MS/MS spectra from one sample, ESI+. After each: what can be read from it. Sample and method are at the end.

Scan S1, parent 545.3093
strong (>30%): 159.0914 [C10H11N2+] 170.0596 [C11H8NO+] 204.1131 [C11H14N3O+] 315.1454 [C16H19N4O3+]
medium (5-30%): 130.0648 [C9H8N+] 132.0805 [C9H10N+] 132.1010 [C6H14NO2+] 160.0942 181.0607 [C8H9N2O3+] 183.1127 [C9H15N2O2+] 187.0866 [C11H11N2O+] 200.1393 [C9H18N3O2+] 215.1184 [C13H15N2O+] 225.1024 [C14H13N2O+] 287.1503 [C15H19N4O2+] 298.1187 [C16H16N3O3+] 316.1481 341.2181 [C16H29N4O4+]
C27H41N6O6+; most likely C27H40N6O6 as [M+H]+. No structure assigned. Eluted at 220 s.
Structure candidates for C27H40N6O6 [M+H]+, most likely first: CC(C)CC(NC(=O)C(NC(=O)C(CCC(N)=O)NC(=O)C(N)Cc1c[nH]c2ccccc12)C(C)C)C(=O)O (in silico) (12%); CCC(C)C(NC(=O)C(NC(=O)C(CCC(N)=O)NC(=O)C(N)Cc1c[nH]c2ccccc12)C(C)C)C(=O)O (in silico) (7%); something else (81%)

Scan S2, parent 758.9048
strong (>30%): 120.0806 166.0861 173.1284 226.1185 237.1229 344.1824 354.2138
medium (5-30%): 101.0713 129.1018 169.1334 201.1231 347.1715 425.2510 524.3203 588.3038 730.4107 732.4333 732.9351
Small ions: 173.1284 C8H17N2O2+, 169.1334 C9H17N2O+, 101.0713 C4H9N2O+. No formula scored well. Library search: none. Eluted at 219 s.

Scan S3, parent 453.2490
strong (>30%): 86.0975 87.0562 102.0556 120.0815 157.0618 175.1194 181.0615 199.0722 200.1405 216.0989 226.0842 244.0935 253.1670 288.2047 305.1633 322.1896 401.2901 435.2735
No formula scored well. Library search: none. Eluted at 211 s.

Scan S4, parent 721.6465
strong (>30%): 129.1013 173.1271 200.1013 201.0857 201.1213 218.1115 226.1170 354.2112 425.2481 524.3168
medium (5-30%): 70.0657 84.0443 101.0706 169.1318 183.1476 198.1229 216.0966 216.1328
Small ions: 101.0706 C4H9N2O+, 84.0443 C4H6NO+, 70.0657 C4H8N+. No formula scored well. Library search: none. Eluted at 206 s.

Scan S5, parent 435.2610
strong (>30%): 86.0974 129.1021 136.0742 [C6H8N4+•]
medium (5-30%): 84.0814 [C5H10N+] 110.0719 [C5H8N3+] 120.0806 130.0648 [C9H8N+] 146.0602 [C9H8NO+] 159.0890 173.1266 177.1032 188.0706 [C11H10NO2+] 221.1034 [C10H13N4O2+] 230.1473 239.1497 [C11H19N4O2+] 256.1465 266.1245 [C13H18N2O4+•] 284.1403 [C18H20O3+•]
C22H35N4O5+; most likely C22H34N4O5 as [M+H]+. No structure assigned. Likely class: Polypeptides. This scan alone may not settle the call. Eluted at 215 s.
Structure candidates for C22H34N4O5 [M+H]+, most likely first: CC(C)CC(NC(=O)C(Cc1ccccc1)NC(=O)CN)C(=O)NC(C(=O)O)C(C)C (in silico) (16%); something else (84%)

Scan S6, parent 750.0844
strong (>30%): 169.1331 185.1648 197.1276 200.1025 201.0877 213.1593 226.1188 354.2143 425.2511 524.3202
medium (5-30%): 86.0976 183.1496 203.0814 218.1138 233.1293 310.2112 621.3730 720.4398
Small ions: 169.1331 C9H17N2O+. No formula scored well. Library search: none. Eluted at 208 s.

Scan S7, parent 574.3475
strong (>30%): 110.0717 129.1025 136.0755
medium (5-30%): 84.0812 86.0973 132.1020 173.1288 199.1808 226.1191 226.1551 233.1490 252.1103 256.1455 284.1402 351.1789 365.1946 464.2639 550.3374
Small ions: 136.0755 C8H10NO+, 132.1020 C6H14NO2+, 84.0812 C5H10N+. No formula scored well. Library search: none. Eluted at 213 s.

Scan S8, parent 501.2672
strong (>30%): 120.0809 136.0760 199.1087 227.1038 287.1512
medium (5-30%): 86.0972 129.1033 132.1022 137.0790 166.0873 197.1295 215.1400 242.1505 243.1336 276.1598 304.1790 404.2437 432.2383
Small ions: 136.0760 C8H10NO+, 132.1022 C6H14NO2+. No formula scored well. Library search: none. Eluted at 210 s.

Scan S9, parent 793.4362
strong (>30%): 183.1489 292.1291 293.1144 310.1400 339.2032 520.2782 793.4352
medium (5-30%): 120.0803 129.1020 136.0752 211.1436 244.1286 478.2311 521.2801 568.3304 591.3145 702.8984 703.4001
Small ions: 136.0752 C8H10NO+. No formula scored well. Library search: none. Eluted at 218 s.

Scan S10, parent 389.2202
strong (>30%): 130.0652 [C9H8N+] 159.0919 [C10H11N2+] 170.0599 [C11H8NO+]
medium (5-30%): 132.0803 [C9H10N+] 142.0651 [C10H8N+] 144.0812 [C10H10N+] 158.0960 [C11H12N+] 160.0954 171.0634 185.1069 [C12H13N2+] 213.1023 [C13H13N2O+] 230.1293 241.0961 [C14H13N2O2+]
weak (<5%): 86.0973 131.0687 132.1013 [C6H14NO2+] 171.0921 187.0864 [C11H11N2O+]
[M+H]+ of C20H28N4O4; a weak lead is CC(C)CC(NC(=O)C(C)NC(=O)C(N)Cc1c[nH]c2ccccc12)C(=O)O or something close to it. Eluted at 214 s.
Structure candidates for C20H28N4O4 [M+H]+, most likely first: CC(C)CC(NC(=O)C(C)NC(=O)C(N)Cc1c[nH]c2ccccc12)C(=O)O (15%); CCC(C)C(NC(=O)C(C)NC(=O)C(N)Cc1c[nH]c2ccccc12)C(=O)O (8%); something else (77%)

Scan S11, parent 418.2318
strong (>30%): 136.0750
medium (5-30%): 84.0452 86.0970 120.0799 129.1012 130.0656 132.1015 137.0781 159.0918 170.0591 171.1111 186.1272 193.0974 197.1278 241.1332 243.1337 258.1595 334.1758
Small ions: 159.0918 C10H11N2+, 132.1015 C6H14NO2+, 86.0970 C5H12N+. No formula scored well. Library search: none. Eluted at 224 s.

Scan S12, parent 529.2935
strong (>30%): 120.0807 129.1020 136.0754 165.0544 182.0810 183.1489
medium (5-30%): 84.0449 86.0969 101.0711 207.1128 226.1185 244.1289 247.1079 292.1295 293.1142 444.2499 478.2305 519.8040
Small ions: 136.0754 C8H10NO+, 101.0711 C4H9N2O+, 86.0969 C5H12N+, 84.0449 C4H6NO+. No formula scored well. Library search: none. Eluted at 218 s.

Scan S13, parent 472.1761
strong (>30%): 130.0495 [C5H8NO3+] 163.0750 [C10H11O2+] 197.0627 [C10H13O2S+] 223.0785 [C12H15O2S+] 240.1047 [C12H18NO2S+]
medium (5-30%): 84.0452 [C4H6NO+] 112.0395 [C5H6NO2+] 129.1020 131.0521 164.0822 [C8H10N3O+] 167.0157 [C8H7O2S+] 177.0325 198.0657 224.0814 251.0738 [C13H15O3S+] 306.1154 [C16H20NO3S+] 343.1330 [C15H23N2O5S+] 397.1439
[M+H]+ of C20H29N3O8S; a weak lead is CC(C)(C)c1cc(O)c(SCC(NC(=O)CCC(N)C(=O)O)C(=O)NCC(=O)O)cc1O or something close to it. Likely class: Carboxylic acids and derivatives. Eluted at 216 s.
Structure candidates for C20H29N3O8S [M+H]+, most likely first: CC(C)(C)c1cc(O)c(SCC(NC(=O)CCC(N)C(=O)O)C(=O)NCC(=O)O)cc1O (12%); something else (88%)

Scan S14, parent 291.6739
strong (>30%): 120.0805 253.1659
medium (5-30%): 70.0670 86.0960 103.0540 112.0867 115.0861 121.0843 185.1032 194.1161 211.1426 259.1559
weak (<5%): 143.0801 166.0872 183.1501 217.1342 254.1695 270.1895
Small ions: 86.0960 C5H12N+. No formula scored well. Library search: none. Eluted at 214 s.

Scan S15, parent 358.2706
strong (>30%): 86.0971 [C5H12N+] 199.1806 [C11H23N2O+]
medium (5-30%): 87.1018 245.1862 [C12H25N2O3+]
weak (<5%): 132.1008 [C6H14NO2+] 200.1840 227.1747
[M+H]+ of C18H35N3O4; a weak lead is Leu-Leu-Ile, CCC(C)C(NC(=O)C(CC(C)C)NC(=O)C(N)CC(C)C)C(=O)O or something close to it. This scan alone may not settle the call. Eluted at 215 s.
Structure candidates for C18H35N3O4 [M+H]+, most likely first: Leu-leu-leu, CC(C)CC(N)C(=O)NC(CC(C)C)C(=O)NC(CC(C)C)C(=O)O (12%); Leu-Leu-Ile, CCC(C)C(NC(=O)C(CC(C)C)NC(=O)C(N)CC(C)C)C(=O)O (3%); Ile-Ile-Ile, CCC(C)C(N)C(=O)NC(C(=O)NC(C(=O)O)C(C)CC)C(C)CC (3%); something else (82%)

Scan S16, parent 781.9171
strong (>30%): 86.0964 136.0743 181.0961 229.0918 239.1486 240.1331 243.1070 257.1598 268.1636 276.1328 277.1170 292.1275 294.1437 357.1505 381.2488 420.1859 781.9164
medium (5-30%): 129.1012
Small ions: 86.0964 C5H12N+. No formula scored well. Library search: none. Eluted at 207 s.

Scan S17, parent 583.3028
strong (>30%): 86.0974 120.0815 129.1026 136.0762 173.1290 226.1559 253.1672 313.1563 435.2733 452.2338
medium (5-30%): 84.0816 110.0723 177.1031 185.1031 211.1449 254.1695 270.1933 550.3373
No formula scored well. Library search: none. Eluted at 212 s.

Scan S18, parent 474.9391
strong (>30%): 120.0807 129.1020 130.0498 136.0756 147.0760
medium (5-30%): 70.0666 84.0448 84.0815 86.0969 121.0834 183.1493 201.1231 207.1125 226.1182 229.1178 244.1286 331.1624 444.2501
Small ions: 147.0760 C5H11N2O3+, 136.0756 C8H10NO+, 130.0498 C5H8NO3+, 86.0969 C5H12N+, 84.0448 C4H6NO+. No formula scored well. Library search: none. Eluted at 208 s.

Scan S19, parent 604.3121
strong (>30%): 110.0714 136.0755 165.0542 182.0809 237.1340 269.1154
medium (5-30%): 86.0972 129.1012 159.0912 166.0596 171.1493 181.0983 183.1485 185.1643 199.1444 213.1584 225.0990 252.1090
Small ions: 171.1493 C9H19N2O+, 159.0912 C10H11N2+, 136.0755 C8H10NO+. No formula scored well. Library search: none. Eluted at 220 s.

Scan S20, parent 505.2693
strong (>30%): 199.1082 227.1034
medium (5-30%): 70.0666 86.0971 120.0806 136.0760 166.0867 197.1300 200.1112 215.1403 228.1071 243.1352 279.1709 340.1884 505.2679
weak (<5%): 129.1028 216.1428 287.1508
Small ions: 136.0760 C8H10NO+. No formula scored well. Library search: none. Eluted at 210 s.

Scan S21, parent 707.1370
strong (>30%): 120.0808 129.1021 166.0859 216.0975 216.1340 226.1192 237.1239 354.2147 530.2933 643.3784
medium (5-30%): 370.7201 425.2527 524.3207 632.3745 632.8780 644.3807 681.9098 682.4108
No formula scored well. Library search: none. Eluted at 215 s.

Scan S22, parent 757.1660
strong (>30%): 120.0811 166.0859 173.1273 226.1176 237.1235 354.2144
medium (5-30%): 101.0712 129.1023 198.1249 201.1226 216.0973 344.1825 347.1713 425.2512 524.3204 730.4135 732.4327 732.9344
Small ions: 101.0712 C4H9N2O+. No formula scored well. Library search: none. Eluted at 221 s.

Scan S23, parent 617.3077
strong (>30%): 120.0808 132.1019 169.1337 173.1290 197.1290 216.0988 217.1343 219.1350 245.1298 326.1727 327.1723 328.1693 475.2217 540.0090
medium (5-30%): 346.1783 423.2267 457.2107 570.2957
Small ions: 169.1337 C9H17N2O+, 132.1019 C6H14NO2+. No formula scored well. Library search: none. Eluted at 209 s.

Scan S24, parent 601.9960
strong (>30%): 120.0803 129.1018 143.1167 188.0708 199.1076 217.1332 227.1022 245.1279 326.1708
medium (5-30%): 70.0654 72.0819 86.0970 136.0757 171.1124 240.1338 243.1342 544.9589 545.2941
Small ions: 171.1124 C8H15N2O2+, 136.0757 C8H10NO+, 70.0654 C4H8N+. No formula scored well. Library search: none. Eluted at 224 s.

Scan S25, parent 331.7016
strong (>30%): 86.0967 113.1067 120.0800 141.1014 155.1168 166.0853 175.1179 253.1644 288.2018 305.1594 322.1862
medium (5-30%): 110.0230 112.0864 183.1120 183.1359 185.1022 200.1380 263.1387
Small ions: 113.1067 C6H13N2+, 112.0864 C5H10N3+, 110.0230 C5H4NO2+, 86.0967 C5H12N+. No formula scored well. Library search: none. Eluted at 206 s.

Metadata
Organism: Mus musculus
Mass spectrometer: impact
Sample: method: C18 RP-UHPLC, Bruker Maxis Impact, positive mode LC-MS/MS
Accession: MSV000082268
